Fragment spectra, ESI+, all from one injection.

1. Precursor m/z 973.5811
strong (>30%): 487.2417 [C38H31+] 375.1312 [C13H29O8P2+] 431.1925
medium (5-30%): 319.0410
weak (<5%): 263.0576
ID: Tentative composition C58H87O8P2+. This scan alone may not settle the call. RT = 925 s.
Possible structures for C29H43O4P [2M+H]+ (probability): 0.30 CC(C)(C)c1cc2c(c(C(C)(C)C)c1)OP(=O)(O)Oc1c(cc(C(C)(C)C)cc1C(C)(C)C)C2; 0.70 not listed

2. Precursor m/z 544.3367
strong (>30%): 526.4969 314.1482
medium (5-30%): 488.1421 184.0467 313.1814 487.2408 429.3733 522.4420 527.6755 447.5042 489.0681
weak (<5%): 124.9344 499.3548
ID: Ion formula C28H51NO7P+; adduct and structure open. This scan alone may not settle the call. Much of the strong signal is not assigned to this ion. RT = 934 s

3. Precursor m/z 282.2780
strong (>30%): 282.2789 [C18H36NO+ precursor]
medium (5-30%): 265.2528 [C18H33O+ (NH3 lost)] 247.2421 [C18H31+ (H2O + NH3 lost)] 114.0910 [C6H12NO+] 97.1010 [C7H13+] 149.1320 [C11H17+] 135.1165 [C10H15+] 128.1066 [C7H14NO+] 95.0853 [C7H11+] 111.1166 [C8H15+]
weak (<5%): 109.1010 [C8H13+] 163.1476 142.1222 [C8H16NO+] 121.1008 [C9H13+]
ID: A weak lead: FA 18:1 amide, C18H35NO, [M+H]+. RT = 951 s

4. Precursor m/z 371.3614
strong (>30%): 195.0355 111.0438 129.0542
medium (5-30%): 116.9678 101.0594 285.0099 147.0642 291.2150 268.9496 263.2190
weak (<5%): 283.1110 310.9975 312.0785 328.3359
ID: Fragments with one fitting formula: 129.0542 C6H9O3+, 111.0438 C6H7O2+, 101.0594 C5H9O2+. RT = 951 s

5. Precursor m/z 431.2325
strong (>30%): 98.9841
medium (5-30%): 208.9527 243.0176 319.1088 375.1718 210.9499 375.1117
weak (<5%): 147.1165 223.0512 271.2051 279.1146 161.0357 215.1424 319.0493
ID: Formula candidates: C25H36O4P+ (score 0.11, explains 71%). RT = 952 s

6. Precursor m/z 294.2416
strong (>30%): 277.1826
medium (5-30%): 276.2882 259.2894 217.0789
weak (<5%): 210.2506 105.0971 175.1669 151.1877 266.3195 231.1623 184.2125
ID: Ion formula C18H32NO2+; adduct and structure open. This scan alone may not settle the call. Much of the strong signal is not assigned to this ion. RT = 961 s

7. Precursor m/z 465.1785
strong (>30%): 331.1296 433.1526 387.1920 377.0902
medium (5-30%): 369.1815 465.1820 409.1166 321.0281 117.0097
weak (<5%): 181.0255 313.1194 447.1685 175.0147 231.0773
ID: Formula candidates: C20H35O8P2+ (score 0.55, explains 100%). The first would be C20H34O8P2 as [M+H]+. If C20H35O8P2+: fragment formulas: 447.1685 C20H33O7P2+, 433.1526 C19H31O7P2+, 409.1166 C16H27O8P2+, 377.0902 C15H23O7P2+, 369.1815 C19H30O5P+, 321.0281 C11H15O7P2+, 313.1194 C15H22O5P+, 181.0255 C5H10O5P+. Neutral losses: CH4O to 433.1526, C4H8 to 409.1166. RT = 964 s

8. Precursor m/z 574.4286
strong (>30%): 133.0855 389.3043 106.0496 291.2310 [C19H31O2+] 165.0905 [C10H13O2+] 247.2047 [C17H27O+] 121.0644 [C8H9O+] 177.1116
medium (5-30%): 403.2330 [C20H35O8+] 209.1155 574.4294 [C31H60NO8+ precursor] 147.0801 [C10H11O+] 95.0854 [C7H11+] 142.1222
ID: Tentative composition C31H60NO8+. RT = 974 s

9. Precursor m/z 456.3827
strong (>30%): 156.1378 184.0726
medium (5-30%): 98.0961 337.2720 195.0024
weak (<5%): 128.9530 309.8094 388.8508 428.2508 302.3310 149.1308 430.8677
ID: Fragments with one fitting formula: 156.1378 C9H18NO+, 98.0961 C6H12N+. RT = 984 s

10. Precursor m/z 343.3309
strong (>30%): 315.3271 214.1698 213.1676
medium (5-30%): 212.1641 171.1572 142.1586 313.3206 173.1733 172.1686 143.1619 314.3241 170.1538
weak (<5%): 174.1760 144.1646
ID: Tentative composition C20H43N2O2+. This scan alone may not settle the call. RT = 1010 s

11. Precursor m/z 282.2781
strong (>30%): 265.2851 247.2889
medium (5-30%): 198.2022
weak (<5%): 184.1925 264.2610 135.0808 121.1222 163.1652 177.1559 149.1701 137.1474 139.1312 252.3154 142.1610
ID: Ion formula C18H36NO+; adduct and structure open. This scan alone may not settle the call. Much of the strong signal is not assigned to this ion. RT = 1013 s

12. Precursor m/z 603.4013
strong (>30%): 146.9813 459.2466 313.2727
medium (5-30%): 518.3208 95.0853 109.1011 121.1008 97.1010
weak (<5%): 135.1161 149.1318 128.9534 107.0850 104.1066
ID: Fragments with one fitting formula: 121.1008 C9H13+, 109.1011 C8H13+, 97.1010 C7H13+, 95.0853 C7H11+. RT = 1015 s

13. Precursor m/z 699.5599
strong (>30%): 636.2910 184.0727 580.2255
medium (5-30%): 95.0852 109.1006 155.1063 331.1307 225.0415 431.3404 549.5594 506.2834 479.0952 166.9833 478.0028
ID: Fragments with one fitting formula: 155.1063 C9H15O2+, 109.1006 C8H13+, 95.0852 C7H11+. RT = 1030 s

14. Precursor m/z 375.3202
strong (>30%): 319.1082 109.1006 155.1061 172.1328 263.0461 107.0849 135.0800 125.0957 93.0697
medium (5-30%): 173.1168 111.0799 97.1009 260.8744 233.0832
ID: Fragments with one fitting formula: 173.1168 C9H17O3+, 172.1328 C9H18NO2+, 135.0800 C9H11O+, 125.0957 C8H13O+, 109.1006 C8H13+, 107.0849 C8H11+, 97.1009 C7H13+, 93.0697 C7H9+. RT = 1053 s

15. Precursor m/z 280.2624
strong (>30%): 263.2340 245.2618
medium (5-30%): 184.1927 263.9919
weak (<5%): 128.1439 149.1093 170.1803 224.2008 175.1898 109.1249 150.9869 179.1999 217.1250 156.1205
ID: Ion formula C18H34NO+; adduct and structure open. This scan alone may not settle the call. RT = 1054 s

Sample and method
Source: Mus musculus
Mass spectrometer: LTQ Orbitrap Velos
Time: 6 days
Method: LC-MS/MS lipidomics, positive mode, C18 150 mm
Material: brain cortex
Extract: MPLEx chloroform/methanol, lipid phase
Strain: C57BL/6J
Treatment: wild-type West Nile virus
Data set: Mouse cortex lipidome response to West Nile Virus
Tags: omics, lipidomics, WNV
MassIVE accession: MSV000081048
